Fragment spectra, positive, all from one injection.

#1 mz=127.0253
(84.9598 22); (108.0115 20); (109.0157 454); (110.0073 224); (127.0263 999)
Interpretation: Ion formula C2H8NO3S+; adduct and structure open. The selected precursor is its M+1 isotope peak. Retention time: 8.6 min.

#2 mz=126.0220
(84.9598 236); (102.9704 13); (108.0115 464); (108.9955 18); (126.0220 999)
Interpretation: Likely Taurine, NCCS(=O)(=O)O (C2H7NO3S, [M+H]+). Class: Organic sulfonic acids and derivatives. Retention time: 8.9 min.
Possible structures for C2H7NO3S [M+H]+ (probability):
0.77 Taurine, NCCS(=O)(=O)O
0.23 other
Peak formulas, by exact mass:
126.0220: C2H8NO3S+ precursor
108.0115: C2H6NO2S+ loss of H2O

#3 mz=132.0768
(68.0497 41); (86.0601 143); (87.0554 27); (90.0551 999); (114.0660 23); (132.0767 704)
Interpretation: Likely Creatine, CN(CC(=O)O)C(=N)N (C4H9N3O2, [M+H]+). Class: Carboxylic acids and derivatives. Retention time: 8.9 min.
Possible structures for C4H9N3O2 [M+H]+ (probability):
0.86 Creatine, CN(CC(=O)O)C(=N)N
0.14 other
Peak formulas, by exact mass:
132.0767: C4H10N3O2+ precursor
90.0551: C3H8NO2+ loss of CH2N2

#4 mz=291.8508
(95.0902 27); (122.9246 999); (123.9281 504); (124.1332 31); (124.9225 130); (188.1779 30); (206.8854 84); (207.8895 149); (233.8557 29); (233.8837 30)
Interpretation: Reads as inorganic or metal-containing ion. Retention time: 9.2 min.

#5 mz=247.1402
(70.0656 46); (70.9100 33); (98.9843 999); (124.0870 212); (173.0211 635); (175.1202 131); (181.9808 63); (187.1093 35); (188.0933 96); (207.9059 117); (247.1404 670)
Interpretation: Ion formula C9H19N4O4+; adduct and structure open. A better scan would help confirm this. Some main peaks are unassigned, so the spectrum may be mixed. Retention time: 8.7 min.

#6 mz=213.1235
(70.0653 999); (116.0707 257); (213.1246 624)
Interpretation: Tentatively Pro-Pro, O=C(O)C1CCCN1C(=O)C1CCCN1 or a related isomer (C10H16N2O3, [M+H]+). Class: Carboxylic acids and derivatives. Retention time: 8.8 min.
Possible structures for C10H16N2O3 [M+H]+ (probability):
0.68 Pro-Pro, O=C(O)C1CCCN1C(=O)C1CCCN1
0.32 other
Peak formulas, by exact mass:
213.1246: C10H17N2O3+ precursor
116.0707: C5H10NO2+ loss of C5H7NO
70.0653: C4H8N+

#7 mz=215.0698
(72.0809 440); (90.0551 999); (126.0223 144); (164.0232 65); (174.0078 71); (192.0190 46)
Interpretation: Formula candidates: C5H15N2O5S+ (score 0.77, explains 74%). Top candidate: [M+H]+ of C5H14N2O5S. Assuming C5H15N2O5S+: fragment formulas: 126.0223 C2H8NO3S+, 90.0551 C3H8NO2+, 72.0809 C4H10N+. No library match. Retention time: 8.8 min.

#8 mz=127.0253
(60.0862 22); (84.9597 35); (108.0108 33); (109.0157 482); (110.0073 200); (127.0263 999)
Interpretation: Ion formula C2H8NO3S+; adduct and structure open. The selected precursor is its M+1 isotope peak. Retention time: 8.5 min.

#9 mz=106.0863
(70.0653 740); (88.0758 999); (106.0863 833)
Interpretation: Likely Diethanolamine, OCCNCCO (C4H11NO2, [M+H]+). Class: Organonitrogen compounds. Retention time: 7.7 min.
Possible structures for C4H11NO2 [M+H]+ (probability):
0.87 Diethanolamine, OCCNCCO
0.13 other
Peak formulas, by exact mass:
106.0863: C4H12NO2+ precursor
88.0758: C4H10NO+ loss of H2O
70.0653: C4H8N+ loss of 2 H2O

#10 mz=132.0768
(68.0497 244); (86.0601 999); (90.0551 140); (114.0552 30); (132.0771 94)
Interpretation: Ion C4H10N3O2+, likely [M+H]+ of C4H9N3O2; structure open. Retention time: 8.8 min.

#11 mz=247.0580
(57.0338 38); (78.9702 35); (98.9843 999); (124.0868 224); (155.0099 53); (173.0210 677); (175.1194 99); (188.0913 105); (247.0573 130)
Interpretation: [M+H]+ of C6H15O8P; best candidate, uncertain: glycero-3-phospho-(1'-glycerol), O=P(O)(OCC(O)CO)OCC(O)CO. Retention time: 8.7 min.
Possible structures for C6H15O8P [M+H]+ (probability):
0.59 glycero-3-phospho-(1'-glycerol), O=P(O)(OCC(O)CO)OCC(O)CO
0.14 bis(1,3-dihydroxypropan-2-yl) hydrogen phosphate, O=P(O)(OC(CO)CO)OC(CO)CO
0.07 O=P(O)(OCC(O)CO)OC(CO)CO
0.20 other
Peak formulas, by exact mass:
247.0573: C6H16O8P+ precursor
173.0210: C3H10O6P+ loss of C3H6O2
155.0099: C3H8O5P+ loss of C3H8O3
98.9843: H4O4P+

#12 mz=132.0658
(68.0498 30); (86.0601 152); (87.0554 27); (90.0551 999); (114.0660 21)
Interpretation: Likely N-acetylalanine, CC(=O)NC(C)C(=O)O (C5H9NO3, [M+H]+). Class: Carboxylic acids and derivatives. Retention time: 9.1 min.
Possible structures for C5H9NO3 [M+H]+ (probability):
0.74 N-acetylalanine, CC(=O)NC(C)C(=O)O
0.26 other
Peak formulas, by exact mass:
90.0551: C3H8NO2+ loss of C2H2O
86.0601: C4H8NO+ loss of CH2O2

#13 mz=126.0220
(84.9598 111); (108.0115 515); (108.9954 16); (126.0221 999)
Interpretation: Likely Taurine, NCCS(=O)(=O)O (C2H7NO3S, [M+H]+). Class: Organic sulfonic acids and derivatives. Retention time: 8.8 min.
Possible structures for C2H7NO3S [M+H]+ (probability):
0.77 Taurine, NCCS(=O)(=O)O
0.23 other
Peak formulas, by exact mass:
126.0221: C2H8NO3S+ precursor
108.0115: C2H6NO2S+ loss of H2O

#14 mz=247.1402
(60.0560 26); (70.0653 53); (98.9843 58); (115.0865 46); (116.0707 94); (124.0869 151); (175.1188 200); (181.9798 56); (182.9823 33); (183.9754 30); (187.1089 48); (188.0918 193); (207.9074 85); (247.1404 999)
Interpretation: Ion C9H19N4O4+, likely [M+H]+ of C9H18N4O4; structure open. Class: Carboxylic acids and derivatives. Retention time: 8.6 min.
Possible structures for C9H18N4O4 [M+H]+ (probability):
0.17 CC(O)C(=O)NC(CCCNC(=N)N)C(=O)O (in silico)
0.83 other
Peak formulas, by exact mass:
247.1404: C9H19N4O4+ precursor
188.0918: C8H14NO4+ loss of CH5N3
175.1188: C6H15N4O2+ loss of C3H4O2
124.0869: C6H10N3+
116.0707: C5H10NO2+
115.0865: C5H11N2O+
70.0653: C4H8N+

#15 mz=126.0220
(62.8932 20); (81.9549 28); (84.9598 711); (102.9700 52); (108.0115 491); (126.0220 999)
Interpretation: C2H7NO3S, seen as [M+H]+; assigned to Taurine, NCCS(=O)(=O)O. Retention time: 9.2 min.

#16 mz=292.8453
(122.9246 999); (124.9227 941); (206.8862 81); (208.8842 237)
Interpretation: Reads as inorganic or metal-containing ion. Retention time: 9.2 min.

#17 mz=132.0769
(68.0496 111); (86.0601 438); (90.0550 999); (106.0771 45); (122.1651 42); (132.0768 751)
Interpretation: Likely Creatine, CN(CC(=O)O)C(=N)N (C4H9N3O2, [M+H]+). Class: Carboxylic acids and derivatives. Retention time: 9.2 min.
Possible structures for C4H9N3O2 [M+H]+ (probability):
0.87 Creatine, CN(CC(=O)O)C(=N)N
0.13 other
Peak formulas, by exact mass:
132.0768: C4H10N3O2+ precursor
90.0550: C3H8NO2+ loss of CH2N2

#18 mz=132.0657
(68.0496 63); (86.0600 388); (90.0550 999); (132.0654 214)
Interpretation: Likely N-acetylalanine, CC(=O)NC(C)C(=O)O (C5H9NO3, [M+H]+). Class: Carboxylic acids and derivatives. Retention time: 9.2 min.
Possible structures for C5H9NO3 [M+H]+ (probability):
0.74 N-acetylalanine, CC(=O)NC(C)C(=O)O
0.26 other
Peak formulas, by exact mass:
132.0654: C5H10NO3+ precursor
90.0550: C3H8NO2+ loss of C2H2O
86.0600: C4H8NO+ loss of CH2O2
68.0496: C4H6N+ loss of CH2O2 + H2O

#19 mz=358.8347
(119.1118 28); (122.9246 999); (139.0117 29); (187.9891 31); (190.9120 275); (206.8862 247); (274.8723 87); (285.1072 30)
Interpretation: Reads as inorganic or metal-containing ion. Retention time: 9.2 min.

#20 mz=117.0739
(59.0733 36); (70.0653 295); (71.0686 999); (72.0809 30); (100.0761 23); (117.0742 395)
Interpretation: Precursor loses CH2O2 to 71.0686. Formula: undetermined. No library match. Retention time: 7.4 min.

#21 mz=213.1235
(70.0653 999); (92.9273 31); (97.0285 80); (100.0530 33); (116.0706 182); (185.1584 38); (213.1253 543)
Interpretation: Formula candidates: C10H17N2O3+ (score 0.79, explains 76%). Top candidate: [M+H]+ of C10H16N2O3. Assuming C10H17N2O3+: assigned ions: 116.0706 C5H10NO2+, 97.0285 C5H5O2+, 70.0653 C4H8N+. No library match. Retention time: 9.0 min.

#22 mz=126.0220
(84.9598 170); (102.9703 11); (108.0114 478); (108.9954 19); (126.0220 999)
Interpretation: Likely Taurine, NCCS(=O)(=O)O (C2H7NO3S, [M+H]+). Class: Organic sulfonic acids and derivatives. Retention time: 8.9 min.
Possible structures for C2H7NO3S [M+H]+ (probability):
0.77 Taurine, NCCS(=O)(=O)O
0.23 other
Peak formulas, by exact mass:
126.0220: C2H8NO3S+ precursor
108.0114: C2H6NO2S+ loss of H2O

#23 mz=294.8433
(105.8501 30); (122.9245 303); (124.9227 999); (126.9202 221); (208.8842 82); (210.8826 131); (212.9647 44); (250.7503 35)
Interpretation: Reads as inorganic or metal-containing ion. Retention time: 9.2 min.

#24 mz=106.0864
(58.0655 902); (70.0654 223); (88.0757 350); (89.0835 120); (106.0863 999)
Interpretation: Likely Diethanolamine, OCCNCCO (C4H11NO2, [M+H]+). Retention time: 8.3 min.
Possible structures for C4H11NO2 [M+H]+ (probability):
0.78 Diethanolamine, OCCNCCO
0.22 other
Peak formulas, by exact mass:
106.0863: C4H12NO2+ precursor
88.0757: C4H10NO+ loss of H2O
70.0654: C4H8N+ loss of 2 H2O
58.0655: C3H8N+ loss of CH4O2

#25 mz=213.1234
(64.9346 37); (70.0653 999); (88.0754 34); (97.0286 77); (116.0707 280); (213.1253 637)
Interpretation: Formula candidates: C10H17N2O3+ (score 0.84, explains 91%). Top candidate: [M+H]+ of C10H16N2O3. Assuming C10H17N2O3+: main product ions: 116.0707 C5H10NO2+, 97.0286 C5H5O2+, 70.0653 C4H8N+. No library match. Retention time: 8.9 min.

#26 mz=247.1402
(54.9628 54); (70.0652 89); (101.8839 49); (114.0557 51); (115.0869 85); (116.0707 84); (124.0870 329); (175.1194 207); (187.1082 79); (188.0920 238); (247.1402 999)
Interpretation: Ion C9H19N4O4+, likely [M+H]+ of C9H18N4O4; structure open. Class: Carboxylic acids and derivatives. Retention time: 8.4 min.
Possible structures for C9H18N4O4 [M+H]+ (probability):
0.17 CC(O)C(=O)NC(CCCNC(=N)N)C(=O)O (in silico)
0.83 other
Peak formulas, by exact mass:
247.1402: C9H19N4O4+ precursor
188.0920: C8H14NO4+ loss of CH5N3
187.1082: C8H15N2O3+ loss of CH4N2O
175.1194: C6H15N4O2+ loss of C3H4O2
124.0870: C6H10N3+
116.0707: C5H10NO2+
115.0869: C5H11N2O+
114.0557: C5H8NO2+
70.0652: C4H8N+

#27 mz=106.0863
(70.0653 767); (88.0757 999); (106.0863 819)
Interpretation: Likely Diethanolamine, OCCNCCO (C4H11NO2, [M+H]+). Class: Organonitrogen compounds. Retention time: 7.6 min.
Possible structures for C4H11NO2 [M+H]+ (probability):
0.87 Diethanolamine, OCCNCCO
0.13 other
Peak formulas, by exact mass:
106.0863: C4H12NO2+ precursor
88.0757: C4H10NO+ loss of H2O
70.0653: C4H8N+ loss of 2 H2O

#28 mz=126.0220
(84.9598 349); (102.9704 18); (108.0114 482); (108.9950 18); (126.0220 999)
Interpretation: Likely Taurine, NCCS(=O)(=O)O (C2H7NO3S, [M+H]+). Class: Organic sulfonic acids and derivatives. Retention time: 9.0 min.
Possible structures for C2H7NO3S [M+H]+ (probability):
0.89 Taurine, NCCS(=O)(=O)O
0.11 other
Peak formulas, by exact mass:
126.0220: C2H8NO3S+ precursor
108.0114: C2H6NO2S+ loss of H2O

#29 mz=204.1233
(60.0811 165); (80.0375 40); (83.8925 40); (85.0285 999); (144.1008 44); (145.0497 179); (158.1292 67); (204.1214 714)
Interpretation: Precursor loses C3H9N to 145.0497. Formula candidates: C9H18NO4+ (score 0.71, explains 68%). Assuming C9H18NO4+: assigned ions: 145.0497 C6H9O4+, 85.0285 C4H5O2+, 60.0811 C3H10N+. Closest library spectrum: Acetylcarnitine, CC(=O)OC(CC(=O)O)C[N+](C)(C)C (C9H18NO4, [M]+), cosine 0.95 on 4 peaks; too weak to name it. Retention time: 7.9 min.

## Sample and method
MS platform: Q Exactive HF
Study design: Study of how the MYC co-factor Host Cell Factor-1 contributes to MYC-driven gene expression in a B cell lymphoma model using loss and gain of function.
Preparation in this study: Untargeted LC-MS on Q Exactive HF with data-dependent acquisition, reversed-phase and HILIC, positive mode.
Run type: pooled QC
Method: HILIC, positive mode, DDA
Study: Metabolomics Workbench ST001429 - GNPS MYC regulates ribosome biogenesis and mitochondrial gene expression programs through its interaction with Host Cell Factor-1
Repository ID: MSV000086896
